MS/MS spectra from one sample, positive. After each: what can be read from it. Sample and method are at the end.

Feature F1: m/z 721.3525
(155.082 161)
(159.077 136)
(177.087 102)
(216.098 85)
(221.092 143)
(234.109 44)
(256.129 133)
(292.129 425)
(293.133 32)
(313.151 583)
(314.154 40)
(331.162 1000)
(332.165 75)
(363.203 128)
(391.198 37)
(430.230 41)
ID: Best ion formula, uncertain: C32H49N8O11+. Retention time: 123 s.
Annotated peaks: 155.082: C7H11N2O2+; 159.077: C6H11N2O3+; 177.087: C6H13N2O4+; 216.098: C8H14N3O4+; 221.092: C11H13N2O3+; 234.109: C8H16N3O5+; 256.129: C11H18N3O4+; 292.129: C14H18N3O4+; 313.151: C13H21N4O5+

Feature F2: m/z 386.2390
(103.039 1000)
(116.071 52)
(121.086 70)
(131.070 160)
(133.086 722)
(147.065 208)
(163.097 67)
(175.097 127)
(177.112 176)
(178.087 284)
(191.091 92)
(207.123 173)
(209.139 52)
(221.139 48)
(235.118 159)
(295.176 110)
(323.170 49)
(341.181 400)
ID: Best ion formula, uncertain: C16H36NO9+. Retention time: 123 s.
Annotated peaks: 103.039: C4H7O3+; 121.086: C5H13O3+; 131.070: C6H11O3+; 133.086: C6H13O3+; 147.065: C6H11O4+; 163.097: C7H15O4+; 175.097: C8H15O4+; 177.112: C8H17O4+; 178.087: C10H12NO2+; 191.091: C8H15O5+; 207.123: C9H19O5+; 209.139: C9H21O5+; 221.139: C10H21O5+; 295.176: C13H27O7+; 323.170: C14H27O8+; 341.181: C14H29O9+

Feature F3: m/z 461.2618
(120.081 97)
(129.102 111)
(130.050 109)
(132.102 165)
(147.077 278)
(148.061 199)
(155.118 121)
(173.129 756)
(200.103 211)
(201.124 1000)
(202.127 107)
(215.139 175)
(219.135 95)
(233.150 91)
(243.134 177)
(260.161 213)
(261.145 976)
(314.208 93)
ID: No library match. Ranked ion formulas (unconfirmed): C20H37N4O8+ (score 0.09, explains 96%). Fragments with one fitting formula: 173.129 C8H17N2O2+, 155.118 C8H15N2O+, 148.061 C5H10NO4+, 147.077 C5H11N2O3+, 132.102 C6H14NO2+, 130.050 C5H8NO3+, 129.102 C6H13N2O+, 120.081 C8H10N+. Retention time: 124 s.

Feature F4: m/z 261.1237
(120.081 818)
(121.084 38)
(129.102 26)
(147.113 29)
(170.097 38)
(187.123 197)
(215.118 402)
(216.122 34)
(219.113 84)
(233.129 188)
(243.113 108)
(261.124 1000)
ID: [M+H]+ of C14H16N2O3; a weak lead is cyclo(Phe-4-Hyp), O=C1C(Cc2ccccc2)N=C(O)C2CC(O)CN12 or something close to it. Class: Carboxylic acids and derivatives. Retention time: 127 s.
Annotated peaks: 120.081: C8H10N+; 170.097: C12H12N+; 187.123: C12H15N2+; 215.118: C13H15N2O+; 219.113: C12H15N2O2+; 233.129: C13H17N2O2+; 243.113: C14H15N2O2+; 261.124: C14H17N2O3+ (precursor)
Chance of each structure for C14H16N2O3 [M+H]+: 36% cyclo(Phe-4-Hyp), O=C1C(Cc2ccccc2)N=C(O)C2CC(O)CN12; 16% cyclo(-L-Phe-D-6-Hyp), O=C1C(Cc2ccccc2)N=C(O)C2(O)CCCN12; 48% other

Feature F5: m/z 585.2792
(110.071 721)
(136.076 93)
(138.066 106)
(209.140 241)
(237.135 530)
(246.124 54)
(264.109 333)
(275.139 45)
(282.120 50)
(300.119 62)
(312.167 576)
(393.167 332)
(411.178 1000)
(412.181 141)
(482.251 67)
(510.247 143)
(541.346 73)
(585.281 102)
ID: Best ion formula, uncertain: C27H37N8O7+. Retention time: 127 s.
Annotated peaks: 110.071: C5H8N3+; 136.076: C8H10NO+; 138.066: C6H8N3O+; 209.140: C10H17N4O+; 237.135: C11H17N4O2+; 246.124: C13H16N3O2+; 264.109: C11H14N5O3+; 275.139: C15H19N2O3+; 282.120: C11H16N5O4+; 300.119: C12H18N3O6+; 312.167: C13H22N5O4+; 411.178: C20H23N6O4+; 482.251: C24H32N7O4+; 510.247: C25H32N7O5+; 585.281: C27H37N8O7+ (precursor)

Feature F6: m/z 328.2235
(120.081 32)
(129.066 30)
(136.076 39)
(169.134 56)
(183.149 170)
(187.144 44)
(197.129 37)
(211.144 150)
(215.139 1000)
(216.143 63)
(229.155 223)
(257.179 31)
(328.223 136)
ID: [M+H]+ of C16H29N3O4; a weak lead is CCC(C)C(NC(=O)C1CCCN1C(=O)C(N)C(C)C)C(=O)O or something close to it. Retention time: 127 s.
Annotated peaks: 169.134: C9H17N2O+; 183.149: C10H19N2O+; 187.144: C9H19N2O2+; 211.144: C11H19N2O2+; 215.139: C10H19N2O3+; 229.155: C11H21N2O3+; 328.223: C16H30N3O4+ (precursor)
Chance of each structure for C16H29N3O4 [M+H]+: 28% Ile-Pro-Val, CCC(C)C(N)C(=O)N1CCCC1C(=O)NC(C(=O)O)C(C)C; 14% Leu-Pro-Val, CC(C)CC(N)C(=O)N1CCCC1C(=O)NC(C(=O)O)C(C)C; 8% Diprotin B, CC(C)CC(NC(=O)C1CCCN1C(=O)C(N)C(C)C)C(=O)O; 6% CCC(C)C(NC(=O)C1CCCN1C(=O)C(N)C(C)C)C(=O)O; 44% other

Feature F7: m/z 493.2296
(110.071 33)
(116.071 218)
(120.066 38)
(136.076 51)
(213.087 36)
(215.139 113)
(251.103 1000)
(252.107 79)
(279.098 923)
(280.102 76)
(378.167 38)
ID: Best ion formula, uncertain: C23H33N4O8+. Retention time: 130 s.
Annotated peaks: 116.071: C5H10NO2+; 136.076: C8H10NO+; 215.139: C10H19N2O3+; 251.103: C12H15N2O4+; 279.098: C13H15N2O5+
Chance of each structure for C23H32N4O8 [M+H]+: 11% CC(C)C(NC(=O)C(Cc1ccc(O)cc1)NC(=O)C(N)CC(=O)O)C(=O)N1CCCC1C(=O)O (in silico); 5% CC(C)C(NC(=O)C(CC(=O)O)NC(=O)C(N)Cc1ccc(O)cc1)C(=O)N1CCCC1C(=O)O (in silico); 84% other

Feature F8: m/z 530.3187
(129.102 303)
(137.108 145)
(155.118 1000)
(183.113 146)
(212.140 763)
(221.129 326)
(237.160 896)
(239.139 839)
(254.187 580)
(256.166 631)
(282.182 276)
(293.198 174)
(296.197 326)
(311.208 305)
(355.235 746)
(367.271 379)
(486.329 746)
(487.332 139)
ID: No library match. Ranked ion formulas (unconfirmed): C24H44N5O8+ (score 0.11, explains 97%). Mass differences fit CO2 to 486.329. Fragments with one fitting formula: 155.118 C8H15N2O+, 137.108 C8H13N2+, 129.102 C6H13N2O+. Retention time: 132 s.

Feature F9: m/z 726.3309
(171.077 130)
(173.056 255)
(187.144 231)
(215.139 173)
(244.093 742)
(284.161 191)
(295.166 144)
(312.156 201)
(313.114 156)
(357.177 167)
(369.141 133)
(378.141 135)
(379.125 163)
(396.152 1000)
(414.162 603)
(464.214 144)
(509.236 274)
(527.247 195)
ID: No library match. No formula scored well. Fragments with one fitting formula: 173.056 C6H9N2O4+, 171.077 C7H11N2O3+. Retention time: 133 s.

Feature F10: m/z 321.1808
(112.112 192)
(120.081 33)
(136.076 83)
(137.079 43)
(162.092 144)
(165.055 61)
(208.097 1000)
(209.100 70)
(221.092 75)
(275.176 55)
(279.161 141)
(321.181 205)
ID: Best ion formula, uncertain: C17H25N2O4+. Retention time: 133 s.
Annotated peaks: 112.112: C7H14N+; 136.076: C8H10NO+; 162.092: C10H12NO+; 165.055: C9H9O3+; 208.097: C11H14NO3+; 221.092: C11H13N2O3+; 275.176: C16H23N2O2+; 321.181: C17H25N2O4+ (precursor)

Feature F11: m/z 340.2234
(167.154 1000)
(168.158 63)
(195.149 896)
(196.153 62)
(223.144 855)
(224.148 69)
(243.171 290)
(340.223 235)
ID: Best ion formula, uncertain: C17H30N3O4+. Retention time: 134 s.
Annotated peaks: 167.154: C10H19N2+; 195.149: C11H19N2O+; 223.144: C12H19N2O2+; 243.171: C12H23N2O3+; 340.223: C17H30N3O4+ (precursor)

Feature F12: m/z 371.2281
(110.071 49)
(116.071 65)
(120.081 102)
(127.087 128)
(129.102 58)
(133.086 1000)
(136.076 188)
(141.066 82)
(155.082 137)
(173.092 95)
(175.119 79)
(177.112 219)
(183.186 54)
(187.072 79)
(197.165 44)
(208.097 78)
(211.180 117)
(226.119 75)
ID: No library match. Ranked ion formulas (unconfirmed): C17H31N4O5+ (score 0.10, explains 100%). Fragments with one fitting formula: 173.092 C7H13N2O3+, 155.082 C7H11N2O2+, 141.066 C6H9N2O2+, 136.076 C8H10NO+, 133.086 C6H13O3+, 129.102 C6H13N2O+, 127.087 C6H11N2O+, 120.081 C8H10N+, 116.071 C5H10NO2+. Retention time: 134 s.

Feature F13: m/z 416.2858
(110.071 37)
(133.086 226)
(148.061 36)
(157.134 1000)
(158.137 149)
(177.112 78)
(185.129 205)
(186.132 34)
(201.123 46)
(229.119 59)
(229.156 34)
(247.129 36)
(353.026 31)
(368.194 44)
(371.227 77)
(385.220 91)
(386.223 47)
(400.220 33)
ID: Best ion formula, uncertain: C18H42NO9+. This scan alone may not settle the call. Some main peaks are unassigned, so the spectrum may be mixed. Retention time: 135 s.

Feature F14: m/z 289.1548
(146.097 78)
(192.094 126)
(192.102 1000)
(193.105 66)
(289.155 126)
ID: Likely formula C16H20N2O3 ([M+H]+, ion C16H21N2O3+). This scan alone may not settle the call. Retention time: 135 s.
Annotated peaks: 146.097: C10H12N+; 192.094: C15H12+•; 192.102: C11H14NO2+; 289.155: C16H21N2O3+ (precursor)

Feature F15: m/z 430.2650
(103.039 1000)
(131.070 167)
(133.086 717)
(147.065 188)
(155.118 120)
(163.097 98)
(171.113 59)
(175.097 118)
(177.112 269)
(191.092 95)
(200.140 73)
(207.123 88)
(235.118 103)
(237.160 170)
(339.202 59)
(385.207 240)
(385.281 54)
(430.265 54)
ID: Likely formula C18H36O10 ([M+NH4]+, ion C18H40NO10+). Retention time: 137 s.
Annotated peaks: 103.039: C4H7O3+; 131.070: C6H11O3+; 133.086: C6H13O3+; 147.065: C6H11O4+; 163.097: C7H15O4+; 175.097: C8H15O4+; 177.112: C8H17O4+; 191.092: C8H15O5+; 207.123: C9H19O5+; 235.118: C10H19O6+; 339.202: C15H31O8+; 385.207: C16H33O10+; 430.265: C18H40NO10+ (precursor)

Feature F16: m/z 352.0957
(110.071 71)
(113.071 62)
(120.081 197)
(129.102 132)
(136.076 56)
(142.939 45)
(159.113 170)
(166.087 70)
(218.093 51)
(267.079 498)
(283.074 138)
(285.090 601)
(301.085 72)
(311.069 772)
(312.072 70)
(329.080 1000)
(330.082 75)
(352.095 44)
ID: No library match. No formula scored well. Fragments with one fitting formula: 136.076 C8H10NO+, 129.102 C6H13N2O+, 120.081 C8H10N+, 113.071 C5H9N2O+, 110.071 C5H8N3+. Retention time: 137 s.

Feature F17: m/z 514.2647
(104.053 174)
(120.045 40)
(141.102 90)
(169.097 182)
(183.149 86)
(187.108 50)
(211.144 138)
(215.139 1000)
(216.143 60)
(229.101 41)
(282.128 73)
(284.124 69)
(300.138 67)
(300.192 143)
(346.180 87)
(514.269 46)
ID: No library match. No formula scored well. Fragments with one fitting formula: 169.097 C8H13N2O2+, 141.102 C7H13N2O+. Retention time: 138 s.

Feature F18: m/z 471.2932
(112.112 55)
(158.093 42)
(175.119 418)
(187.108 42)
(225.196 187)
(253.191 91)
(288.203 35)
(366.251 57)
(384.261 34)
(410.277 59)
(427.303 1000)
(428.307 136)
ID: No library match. No formula scored well. Mass differences fit CO2 to 427.303. Fragments with one fitting formula: 112.112 C7H14N+. Retention time: 138 s.

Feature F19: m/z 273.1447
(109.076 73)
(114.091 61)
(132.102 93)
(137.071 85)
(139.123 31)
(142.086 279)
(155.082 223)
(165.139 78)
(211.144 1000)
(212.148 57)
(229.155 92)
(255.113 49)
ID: Likely formula C12H20N2O5 ([M+H]+, ion C12H21N2O5+). Class: Carboxylic acids and derivatives. Retention time: 139 s.
Annotated peaks: 109.076: C6H9N2+; 114.091: C6H12NO+; 132.102: C6H14NO2+; 137.071: C7H9N2O+; 142.086: C7H12NO2+; 155.082: C7H11N2O2+; 165.139: C10H17N2+; 211.144: C11H19N2O2+; 229.155: C11H21N2O3+

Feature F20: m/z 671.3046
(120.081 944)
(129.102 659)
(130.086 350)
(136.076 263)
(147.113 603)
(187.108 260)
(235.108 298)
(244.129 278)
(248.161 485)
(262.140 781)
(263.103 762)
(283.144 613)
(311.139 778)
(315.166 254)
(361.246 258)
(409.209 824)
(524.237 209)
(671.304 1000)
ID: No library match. No formula scored well. Fragments with one fitting formula: 147.113 C6H15N2O2+, 136.076 C8H10NO+, 130.086 C6H12NO2+, 129.102 C6H13N2O+, 120.081 C8H10N+. Retention time: 140 s.

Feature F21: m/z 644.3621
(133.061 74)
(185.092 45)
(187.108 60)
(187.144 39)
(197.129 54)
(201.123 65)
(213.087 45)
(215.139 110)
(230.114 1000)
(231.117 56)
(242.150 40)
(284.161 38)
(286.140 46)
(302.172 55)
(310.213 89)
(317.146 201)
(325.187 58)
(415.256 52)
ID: Best ion formula, uncertain: C28H50N7O10+. Retention time: 141 s.
Annotated peaks: 133.061: C4H9N2O3+; 185.092: C8H13N2O3+; 187.108: C8H15N2O3+; 197.129: C10H17N2O2+; 201.123: C9H17N2O3+; 213.087: C9H13N2O4+; 215.139: C10H19N2O3+; 230.114: C9H16N3O4+; 242.150: C11H20N3O3+; 286.140: C12H20N3O5+; 310.213: C16H28N3O3+; 317.146: C12H21N4O6+; 325.187: C15H25N4O4+; 415.256: C19H35N4O6+

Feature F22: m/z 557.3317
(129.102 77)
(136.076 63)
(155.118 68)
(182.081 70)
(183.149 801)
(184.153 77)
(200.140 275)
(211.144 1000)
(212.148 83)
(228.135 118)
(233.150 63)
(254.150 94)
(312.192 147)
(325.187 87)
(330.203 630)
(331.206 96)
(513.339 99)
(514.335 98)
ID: Best ion formula, uncertain: C25H45N6O8+. This scan alone may not settle the call. Retention time: 142 s.
Annotated peaks: 129.102: C6H13N2O+; 136.076: C8H10NO+; 155.118: C8H15N2O+; 182.081: C9H12NO3+; 183.149: C10H19N2O+; 200.140: C9H18N3O2+; 211.144: C11H19N2O2+; 228.135: C10H18N3O3+; 233.150: C10H21N2O4+; 254.150: C12H20N3O3+; 312.192: C15H26N3O4+; 330.203: C15H28N3O5+; 513.339: C24H45N6O6+

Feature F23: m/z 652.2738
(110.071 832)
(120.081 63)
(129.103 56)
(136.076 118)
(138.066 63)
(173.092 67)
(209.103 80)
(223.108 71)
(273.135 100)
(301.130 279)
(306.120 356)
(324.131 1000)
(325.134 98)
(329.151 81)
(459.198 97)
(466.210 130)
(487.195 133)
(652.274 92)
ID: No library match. No formula scored well. Fragments with one fitting formula: 173.092 C7H13N2O3+, 138.066 C6H8N3O+, 136.076 C8H10NO+, 129.103 C6H13N2O+, 120.081 C8H10N+, 110.071 C5H8N3+. Retention time: 142 s.

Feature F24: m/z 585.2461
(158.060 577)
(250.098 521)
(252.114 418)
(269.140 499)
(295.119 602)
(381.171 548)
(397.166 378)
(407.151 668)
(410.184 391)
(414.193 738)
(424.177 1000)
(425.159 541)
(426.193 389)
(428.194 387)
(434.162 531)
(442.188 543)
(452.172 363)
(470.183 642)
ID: Likely formula C31H32N6O6 ([M+H]+, ion C31H33N6O6+). Retention time: 143 s.
Annotated peaks: 158.060: C10H8NO+; 250.098: C15H12N3O+; 252.114: C15H14N3O+; 269.140: C15H17N4O+; 295.119: C16H15N4O2+; 425.159: C22H23N3O6+•; 428.194: C21H26N5O5+; 442.188: C25H24N5O3+; 452.172: C26H22N5O3+; 470.183: C26H24N5O4+

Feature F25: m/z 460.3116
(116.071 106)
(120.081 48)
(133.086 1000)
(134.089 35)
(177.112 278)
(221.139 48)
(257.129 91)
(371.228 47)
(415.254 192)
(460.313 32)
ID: Likely formula C20H42O10 ([M+NH4]+, ion C20H46NO10+). Class: Organooxygen compounds. Retention time: 145 s.
Annotated peaks: 133.086: C6H13O3+; 177.112: C8H17O4+; 221.139: C10H21O5+; 371.228: C16H35O9+; 415.254: C18H39O10+; 460.313: C20H46NO10+ (precursor)

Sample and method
Organism or sample type: Lysobacter sp. YR284
Acquired on: Q Exactive
Preparation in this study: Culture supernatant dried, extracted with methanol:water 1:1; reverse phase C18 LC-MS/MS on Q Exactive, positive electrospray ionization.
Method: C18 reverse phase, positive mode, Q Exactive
Extract: methanol-water (1:1)
Medium: R2A
Strain: Lysobacter sp. YR284
Material: culture supernatant
Title: Populus trees 153 microbial isolates
